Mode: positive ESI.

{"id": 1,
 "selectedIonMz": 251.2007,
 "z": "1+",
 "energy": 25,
 "peaks": [[81.0705,33,"C6H9+ (C10H18O2 lost)"],[95.0858,18,"C7H11+ (C9H16O2 lost)"],[97.0654,16,"C6H9O+ (C10H18O lost)"],[107.0857,23,"C8H11+ (C8H16O2 lost)"],[109.1018,23,"C8H13+ (C8H14O2 lost)"],[113.0966,16,"C7H13O+ (C9H14O lost)"],[121.1014,27,"C9H13+ (C7H14O2 lost)"],[127.1122,26,"C8H15O+ (C8H12O lost)"],[149.0968,16,"C10H13O+ (C6H14O lost)"],[215.1794,29],[223.9770,27],[233.1905,29,"C16H25O+ (H2O lost)"],[241.9876,90],[251.2015,100,"C16H27O2+ precursor"]]}
-> Composition C16H27O2+; not identified further. Observed at 22.0 min.

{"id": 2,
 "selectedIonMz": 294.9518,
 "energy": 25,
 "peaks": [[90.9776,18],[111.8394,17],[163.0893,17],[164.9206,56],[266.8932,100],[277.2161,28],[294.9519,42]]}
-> Reads as inorganic or metal-containing ion. A better scan would help confirm this. The spectrum may be mixed. Observed at 22.0 min.

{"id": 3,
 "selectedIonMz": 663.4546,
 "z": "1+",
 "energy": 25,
 "peaks": [[273.8132,19],[301.0734,20],[360.7109,17],[495.2679,100,"C30H40O4P+ (C12H24 lost)"],[551.3299,87,"C34H48O4P+ (C8H16 lost)"],[607.3902,37]]}
-> Likely Tris(2,4-di-tert-butylphenyl)phosphate, CC(C)(C)c1ccc(OP(=O)(Oc2ccc(C(C)(C)C)cc2C(C)(C)C)Oc2ccc(C(C)(C)C)cc2C(C)(C)C)c(C(C)(C)C)c1 (C42H63O4P, [M+H]+). Likely class: Organic phosphoric acids and derivatives. Observed at 22.0 min.
Chance of each structure for C42H63O4P [M+H]+: Tris(2,4-di-tert-butylphenyl)phosphate, CC(C)(C)c1ccc(OP(=O)(Oc2ccc(C(C)(C)C)cc2C(C)(C)C)Oc2ccc(C(C)(C)C)cc2C(C)(C)C)c(C(C)(C)C)c1 78% | tris(3,5-ditert-butylphenyl) phosphate, CC(C)(C)c1cc(OP(=O)(Oc2cc(C(C)(C)C)cc(C(C)(C)C)c2)Oc2cc(C(C)(C)C)cc(C(C)(C)C)c2)cc(C(C)(C)C)c1 4% | not listed 18%

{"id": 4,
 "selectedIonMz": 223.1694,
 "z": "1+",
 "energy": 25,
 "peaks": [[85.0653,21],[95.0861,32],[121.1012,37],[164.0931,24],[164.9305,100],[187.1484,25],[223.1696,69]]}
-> Best ion formula, uncertain: C14H23O2+. Observed at 22.0 min.

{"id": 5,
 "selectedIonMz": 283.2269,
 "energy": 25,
 "peaks": [[81.0706,32,"C6H9+"],[89.0603,100],[95.0861,36,"C7H11+ (C10H20O3 lost)"],[133.0859,40],[265.1809,32],[265.2152,45]]}
-> Likely formula C17H30O3 ([M+H]+, ion C17H31O3+). The spectrum may be mixed. Observed at 22.0 min.

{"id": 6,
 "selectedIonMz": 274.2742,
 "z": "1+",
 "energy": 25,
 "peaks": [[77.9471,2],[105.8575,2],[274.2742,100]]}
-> Best ion formula, uncertain: C16H36NO2+. A better scan would help confirm this. Observed at 22.0 min.

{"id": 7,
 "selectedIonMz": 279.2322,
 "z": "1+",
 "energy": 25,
 "peaks": [[80.9486,100],[81.0706,35,"C6H9+ (C12H22O2 lost)"],[95.0862,46,"C7H11+ (C11H20O2 lost)"],[97.0658,16,"C6H9O+ (C12H22O lost)"],[109.1019,15,"C8H13+ (C10H18O2 lost)"],[119.0866,15,"C9H11+ (C9H20O2 lost)"],[121.1014,49,"C9H13+ (C9H18O2 lost)"],[149.0966,17,"C10H13O+ (C8H18O lost)"],[161.1333,15,"C12H17+ (C6H14O2 lost)"],[230.8147,15],[243.2127,22,"C18H27+ (2 H2O lost)"],[261.2222,21,"C18H29O+ (H2O lost)"],[279.2320,68,"C18H31O2+ precursor"]]}
-> Composition C18H31O2+; not identified further. The spectrum may be mixed. Observed at 22.0 min.

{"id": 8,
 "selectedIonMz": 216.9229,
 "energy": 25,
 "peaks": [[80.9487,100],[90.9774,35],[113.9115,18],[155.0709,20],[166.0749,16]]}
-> Reads as inorganic or metal-containing ion. The spectrum may be mixed. Observed at 22.0 min.

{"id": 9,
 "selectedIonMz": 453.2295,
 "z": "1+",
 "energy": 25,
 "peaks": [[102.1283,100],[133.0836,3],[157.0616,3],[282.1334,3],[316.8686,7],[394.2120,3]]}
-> Low-mass fragments fit 102.1283 C6H16N+. Observed at 22.0 min.

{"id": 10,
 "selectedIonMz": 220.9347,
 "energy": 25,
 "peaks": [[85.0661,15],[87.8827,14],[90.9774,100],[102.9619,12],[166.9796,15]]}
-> Reads as inorganic or metal-containing ion. Observed at 22.1 min.

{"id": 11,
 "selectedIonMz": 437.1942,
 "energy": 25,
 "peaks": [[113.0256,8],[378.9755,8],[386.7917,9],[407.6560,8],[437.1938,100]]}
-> Best ion formula, uncertain: C24H30NaO6+. This ion alone may not settle the call. Observed at 22.1 min.

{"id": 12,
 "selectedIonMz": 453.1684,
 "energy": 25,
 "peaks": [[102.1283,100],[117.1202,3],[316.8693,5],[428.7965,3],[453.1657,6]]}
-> Best ion formula, uncertain: C24H30KO6+. This ion alone may not settle the call. Much of the strong signal is not assigned to this ion. The spectrum may be mixed. Observed at 22.1 min.

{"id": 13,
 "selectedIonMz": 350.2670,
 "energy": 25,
 "peaks": [[90.9770,75],[111.0429,36,"C4H8NaO2+"],[304.2621,100,"C18H35NNaO+ (CH2O2 lost)"],[350.2681,97,"C19H37NNaO3+ precursor"]]}
-> Best ion formula, uncertain: C19H37NNaO3+. Observed at 22.1 min.

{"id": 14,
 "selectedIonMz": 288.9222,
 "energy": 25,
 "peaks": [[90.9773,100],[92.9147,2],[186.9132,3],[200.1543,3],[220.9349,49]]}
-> Reads as inorganic or metal-containing ion. Observed at 22.1 min.

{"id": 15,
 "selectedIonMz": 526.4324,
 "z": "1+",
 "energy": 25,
 "peaks": [[89.0602,61],[128.9095,27],[133.0864,100],[327.2038,43,"C14H31O8+ (C13H29N lost)"],[331.4083,36]]}
-> Best ion formula, uncertain: C27H60NO8+. Observed at 22.1 min.
Chance of each structure for C27H56O8 [M+NH4]+: CCCCCCCCCCCCCOCCOCCOCCOCCOCCOCCOCCO 12% | not listed 88%

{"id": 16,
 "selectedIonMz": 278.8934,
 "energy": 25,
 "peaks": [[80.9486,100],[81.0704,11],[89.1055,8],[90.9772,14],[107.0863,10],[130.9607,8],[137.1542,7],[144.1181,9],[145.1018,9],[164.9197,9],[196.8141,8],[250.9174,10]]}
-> Reads as inorganic or metal-containing ion. The spectrum may be mixed. Observed at 22.1 min.

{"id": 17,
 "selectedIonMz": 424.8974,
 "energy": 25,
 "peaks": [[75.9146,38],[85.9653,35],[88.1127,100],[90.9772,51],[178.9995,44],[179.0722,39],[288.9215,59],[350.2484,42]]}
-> Reads as inorganic or metal-containing ion. A better scan would help confirm this. The spectrum may be mixed. Observed at 22.1 min.

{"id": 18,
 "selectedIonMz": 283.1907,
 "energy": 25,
 "peaks": [[89.0603,87],[133.0861,93],[258.1208,43],[265.1813,51,"C16H25O3+ (H2O lost)"],[265.2155,100],[270.2867,45]]}
-> Best ion formula, uncertain: C16H27O4+. A better scan would help confirm this. The spectrum may be mixed. Observed at 22.1 min.

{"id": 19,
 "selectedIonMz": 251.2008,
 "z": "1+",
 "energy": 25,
 "peaks": [[81.0708,18,"C6H9+ (C10H18O2 lost)"],[95.0859,23,"C7H11+ (C9H16O2 lost)"],[99.0810,14,"C6H11O+ (C10H16O lost)"],[107.0863,17,"C8H11+ (C8H16O2 lost)"],[121.1019,18,"C9H13+ (C7H14O2 lost)"],[133.1012,16,"C10H13+ (C6H14O2 lost)"],[135.0806,20,"C9H11O+ (C7H16O lost)"],[147.1168,15,"C11H15+ (C5H12O2 lost)"],[215.1792,29],[223.9784,16],[233.1899,24],[241.9644,13],[241.9868,62],[251.2014,100,"C16H27O2+ precursor"]]}
-> Composition C16H27O2+; not identified further. Observed at 22.1 min.

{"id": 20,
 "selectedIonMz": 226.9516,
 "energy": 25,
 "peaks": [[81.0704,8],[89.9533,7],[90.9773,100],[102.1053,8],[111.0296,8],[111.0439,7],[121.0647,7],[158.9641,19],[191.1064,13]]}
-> Probably not a sample metabolite as such: salt cluster ion, C3HO4F3Na3+. Observed at 22.1 min.

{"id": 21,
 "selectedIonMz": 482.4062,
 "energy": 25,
 "peaks": [[76.9772,33],[79.9710,34],[89.0605,100],[104.9717,34],[133.0861,67],[158.9717,34],[160.8187,35],[348.3277,43,"C23H42NO+ (C2H14O6 lost)"],[442.8478,37]]}
-> Composition C25H56NO7+; not identified further. Likely class: Organooxygen compounds. A better scan would help confirm this. Observed at 22.1 min.

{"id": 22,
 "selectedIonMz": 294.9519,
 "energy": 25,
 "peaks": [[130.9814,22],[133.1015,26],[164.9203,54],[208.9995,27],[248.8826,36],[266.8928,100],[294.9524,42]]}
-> Reads as inorganic or metal-containing ion. A better scan would help confirm this. The spectrum may be mixed. Observed at 22.1 min.

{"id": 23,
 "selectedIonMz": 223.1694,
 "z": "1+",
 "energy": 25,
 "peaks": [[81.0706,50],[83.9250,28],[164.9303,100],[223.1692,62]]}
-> Composition C14H23O2+; not identified further. A better scan would help confirm this. Observed at 22.1 min.

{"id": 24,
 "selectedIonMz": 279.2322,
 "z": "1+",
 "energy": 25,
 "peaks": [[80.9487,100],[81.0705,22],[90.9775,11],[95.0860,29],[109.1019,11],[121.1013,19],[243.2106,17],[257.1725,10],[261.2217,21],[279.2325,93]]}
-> Composition C18H31O2+; not identified further. The spectrum may be mixed. Observed at 22.2 min.

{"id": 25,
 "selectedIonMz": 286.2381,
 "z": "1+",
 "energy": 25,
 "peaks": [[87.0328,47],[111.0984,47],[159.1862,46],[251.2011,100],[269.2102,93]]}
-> Best ion formula, uncertain: C16H32NO3+. Observed at 22.2 min.

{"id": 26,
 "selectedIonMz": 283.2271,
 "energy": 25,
 "peaks": [[75.9781,19],[89.0606,100],[95.0860,45,"C7H11+ (C10H20O3 lost)"],[109.1022,25,"C8H13+ (C9H18O3 lost)"],[133.0870,24],[163.9382,18],[265.2164,58]]}
-> Likely formula C17H30O3 ([M+H]+, ion C17H31O3+). The spectrum may be mixed. Observed at 22.2 min.

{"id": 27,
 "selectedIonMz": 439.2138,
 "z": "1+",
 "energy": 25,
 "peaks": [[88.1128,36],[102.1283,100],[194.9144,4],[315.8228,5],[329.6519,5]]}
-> Low-mass fragments fit 102.1283 C6H16N+, 88.1128 C5H14N+. Observed at 22.2 min.

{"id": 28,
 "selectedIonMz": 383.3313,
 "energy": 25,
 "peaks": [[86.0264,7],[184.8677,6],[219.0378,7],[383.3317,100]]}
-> Best ion formula, uncertain: C27H43O+. A better scan would help confirm this. Observed at 22.2 min.

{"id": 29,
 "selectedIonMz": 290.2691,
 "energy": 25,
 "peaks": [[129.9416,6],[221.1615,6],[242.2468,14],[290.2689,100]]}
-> Best ion formula, uncertain: C16H36NO3+. Observed at 22.2 min.

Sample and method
Source: Homo sapiens
Mass spectrometer: Thermo Q Exactive Orbitrap
Extract: methanol-chloroform lipid extraction
Method: positive ion mode
Strain: RCC4
Medium: DMEM with 10% fetal bovine serum
Genotype: STBD1 knockdown (shSTBD1)
Material: renal cancer cells
Title: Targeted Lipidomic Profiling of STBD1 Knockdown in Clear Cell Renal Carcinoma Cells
